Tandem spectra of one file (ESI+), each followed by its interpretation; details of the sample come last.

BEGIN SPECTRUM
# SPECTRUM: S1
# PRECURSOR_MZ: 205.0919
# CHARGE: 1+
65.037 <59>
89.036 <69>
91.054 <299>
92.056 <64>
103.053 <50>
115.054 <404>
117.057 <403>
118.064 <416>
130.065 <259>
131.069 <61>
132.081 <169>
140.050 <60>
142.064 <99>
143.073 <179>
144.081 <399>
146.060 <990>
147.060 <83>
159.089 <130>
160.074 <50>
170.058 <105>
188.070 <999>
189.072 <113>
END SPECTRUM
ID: No confident match or formula. RT 181 s.

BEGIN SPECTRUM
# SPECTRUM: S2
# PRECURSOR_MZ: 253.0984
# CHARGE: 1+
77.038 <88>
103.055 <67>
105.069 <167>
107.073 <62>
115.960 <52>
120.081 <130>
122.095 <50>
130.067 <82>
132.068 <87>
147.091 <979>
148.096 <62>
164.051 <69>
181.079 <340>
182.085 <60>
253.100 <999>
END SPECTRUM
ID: C12H17N2O2S+; most likely C12H16N2O2S as [M+H]+. No structure assigned. Class: Benzene and substituted derivatives. Estimated probability 0.87. RT 237 s.
Possible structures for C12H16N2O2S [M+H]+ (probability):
  Cc1cccc(C)c1N=C(N)SCCC(=O)O (in silico) 0.17
  none of these 0.83

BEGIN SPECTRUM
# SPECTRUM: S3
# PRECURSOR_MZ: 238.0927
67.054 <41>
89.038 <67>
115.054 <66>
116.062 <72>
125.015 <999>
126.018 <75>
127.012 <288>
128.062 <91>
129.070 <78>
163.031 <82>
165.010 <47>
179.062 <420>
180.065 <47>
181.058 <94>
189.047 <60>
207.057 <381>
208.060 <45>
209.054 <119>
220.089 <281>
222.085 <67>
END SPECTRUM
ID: No confident match or formula. RT 250 s.

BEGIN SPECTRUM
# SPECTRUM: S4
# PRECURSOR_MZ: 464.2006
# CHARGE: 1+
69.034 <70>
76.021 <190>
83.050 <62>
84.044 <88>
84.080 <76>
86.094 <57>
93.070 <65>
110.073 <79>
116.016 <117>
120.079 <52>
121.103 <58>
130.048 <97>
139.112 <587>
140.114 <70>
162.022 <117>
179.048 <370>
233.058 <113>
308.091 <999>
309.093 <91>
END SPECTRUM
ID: Likely 4-hydroxynonenal glutathione, CCCCCC(O)C(CC=O)SCC(NC(=O)CCC(N)C(=O)O)C(=O)NCC(=O)O or a close isomer (C19H33N3O8S, [M+H]+). Class: Carboxylic acids and derivatives. Estimated probability 0.81. RT 271 s.
Possible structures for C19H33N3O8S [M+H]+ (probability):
  GSHNA, CCCCCC1OC(O)CC1SCC(NC(=O)CCC(N)C(=O)O)C(=O)NCC(=O)O 0.30
  4-hydroxynonenal glutathione, CCCCCC(O)C(CC=O)SCC(NC(=O)CCC(N)C(=O)O)C(=O)NCC(=O)O 0.24
  none of these 0.46

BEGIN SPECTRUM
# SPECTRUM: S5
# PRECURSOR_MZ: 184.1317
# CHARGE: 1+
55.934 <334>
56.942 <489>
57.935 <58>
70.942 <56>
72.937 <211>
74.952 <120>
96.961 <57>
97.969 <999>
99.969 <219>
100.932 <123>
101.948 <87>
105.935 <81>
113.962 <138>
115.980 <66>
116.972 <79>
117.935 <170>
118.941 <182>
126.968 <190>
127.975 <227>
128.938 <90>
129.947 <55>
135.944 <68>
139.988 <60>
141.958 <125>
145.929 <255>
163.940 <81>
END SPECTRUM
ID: Ion formula probably C10H18NO2+. This ion alone may not settle the call. Much of the strong signal is not assigned to this ion. RT 282 s.

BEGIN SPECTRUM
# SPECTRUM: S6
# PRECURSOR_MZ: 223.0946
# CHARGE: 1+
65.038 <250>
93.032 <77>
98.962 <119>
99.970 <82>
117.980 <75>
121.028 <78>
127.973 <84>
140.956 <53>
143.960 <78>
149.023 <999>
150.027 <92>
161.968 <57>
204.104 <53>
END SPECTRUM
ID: C12H15O4+; most likely C12H14O4 as [M+H]+. No structure assigned. Class: Benzene and substituted derivatives. This scan alone may not settle the call. Estimated probability 0.85. RT 410 s.
Possible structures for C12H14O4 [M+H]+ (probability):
  Diethyl phthalate, CCOC(=O)c1ccccc1C(=O)OCC 0.20
  Monobutyl phthalate, CCCCOC(=O)c1ccccc1C(=O)O 0.12
  none of these 0.68

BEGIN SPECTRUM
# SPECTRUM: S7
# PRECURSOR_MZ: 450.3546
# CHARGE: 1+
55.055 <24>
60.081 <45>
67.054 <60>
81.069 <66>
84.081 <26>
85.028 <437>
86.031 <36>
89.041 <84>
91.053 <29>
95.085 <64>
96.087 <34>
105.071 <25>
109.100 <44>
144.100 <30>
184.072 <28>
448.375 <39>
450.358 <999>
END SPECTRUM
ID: Ion formula probably C27H48NO4+. This scan alone may not settle the call. Estimated probability 0.83. RT 494 s.

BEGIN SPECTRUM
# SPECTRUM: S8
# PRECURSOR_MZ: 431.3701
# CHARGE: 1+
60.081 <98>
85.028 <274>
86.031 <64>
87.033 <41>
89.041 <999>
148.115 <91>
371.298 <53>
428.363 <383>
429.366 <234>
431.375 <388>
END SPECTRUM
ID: No confident match or formula. RT 505 s.

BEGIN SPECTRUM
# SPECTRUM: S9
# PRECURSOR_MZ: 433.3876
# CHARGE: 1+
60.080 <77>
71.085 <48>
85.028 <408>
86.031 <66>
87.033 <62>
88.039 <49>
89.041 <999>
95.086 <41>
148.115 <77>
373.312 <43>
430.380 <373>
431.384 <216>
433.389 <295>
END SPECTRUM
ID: No annotation. RT 528 s.

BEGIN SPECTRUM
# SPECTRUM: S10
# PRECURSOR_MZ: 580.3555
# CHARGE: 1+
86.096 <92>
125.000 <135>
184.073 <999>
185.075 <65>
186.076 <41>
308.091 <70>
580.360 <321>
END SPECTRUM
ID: C28H55NO9P+; most likely C28H54NO9P as [M+H]+. No structure assigned. Class: Glycerophospholipids. Estimated probability 0.91. RT 542 s.

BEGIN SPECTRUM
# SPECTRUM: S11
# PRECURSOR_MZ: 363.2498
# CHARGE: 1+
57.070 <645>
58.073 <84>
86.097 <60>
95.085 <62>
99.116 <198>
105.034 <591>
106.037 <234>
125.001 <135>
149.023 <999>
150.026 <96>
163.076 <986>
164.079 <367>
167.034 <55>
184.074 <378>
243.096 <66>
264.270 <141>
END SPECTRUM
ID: Candidate ion formulas, none certain: C22H35O4+ (56% of fragment height). RT 639 s.

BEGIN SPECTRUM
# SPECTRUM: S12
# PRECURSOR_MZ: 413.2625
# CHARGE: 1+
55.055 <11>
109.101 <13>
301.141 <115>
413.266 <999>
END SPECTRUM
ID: C24H38NaO4+; most likely C24H38O4 as [M+Na]+. No structure assigned. Class: Benzene and substituted derivatives. Estimated probability 0.77. RT 667 s.
Possible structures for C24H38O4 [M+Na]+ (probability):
  Dioctyl Phthalate, CCCCCCCCOC(=O)c1ccccc1C(=O)OCCCCCCCC 0.32
  Diisooctyl phthalate, CC(C)CCCCCOC(=O)c1ccccc1C(=O)OCCCCCC(C)C 0.14
  none of these 0.54

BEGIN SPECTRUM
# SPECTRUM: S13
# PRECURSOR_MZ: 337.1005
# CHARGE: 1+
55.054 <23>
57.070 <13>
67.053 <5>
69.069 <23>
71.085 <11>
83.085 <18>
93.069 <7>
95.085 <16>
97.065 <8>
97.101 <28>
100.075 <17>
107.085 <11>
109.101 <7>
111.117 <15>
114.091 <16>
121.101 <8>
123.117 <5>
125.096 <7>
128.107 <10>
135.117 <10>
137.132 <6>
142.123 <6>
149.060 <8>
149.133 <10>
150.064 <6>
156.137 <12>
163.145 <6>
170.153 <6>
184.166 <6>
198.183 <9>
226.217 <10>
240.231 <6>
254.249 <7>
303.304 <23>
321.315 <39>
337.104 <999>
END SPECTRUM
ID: Unassigned. RT 675 s.

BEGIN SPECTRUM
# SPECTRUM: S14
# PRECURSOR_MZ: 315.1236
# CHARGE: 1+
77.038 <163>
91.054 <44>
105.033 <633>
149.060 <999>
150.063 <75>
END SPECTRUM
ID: Candidate ion formulas, none certain: C17H20N2O2P+ (81% of fragment height). RT 680 s.

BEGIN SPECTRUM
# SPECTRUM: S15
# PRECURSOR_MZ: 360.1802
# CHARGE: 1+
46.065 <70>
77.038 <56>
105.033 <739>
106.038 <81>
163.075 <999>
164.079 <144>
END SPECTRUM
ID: No confident match or formula. RT 704 s.

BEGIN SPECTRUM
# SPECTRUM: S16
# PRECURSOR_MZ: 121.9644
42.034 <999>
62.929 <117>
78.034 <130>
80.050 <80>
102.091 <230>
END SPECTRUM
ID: Unassigned. RT 764 s.

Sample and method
Sample origin: Mus musculus
Acquired on: impact II
Sample metadata: method: reversed-phase C18, positive mode, Impact II QTOF
Dataset: Analysis of dietary 13C6 isotope tracing through untargeted metabolomics - Reversephasepositive part
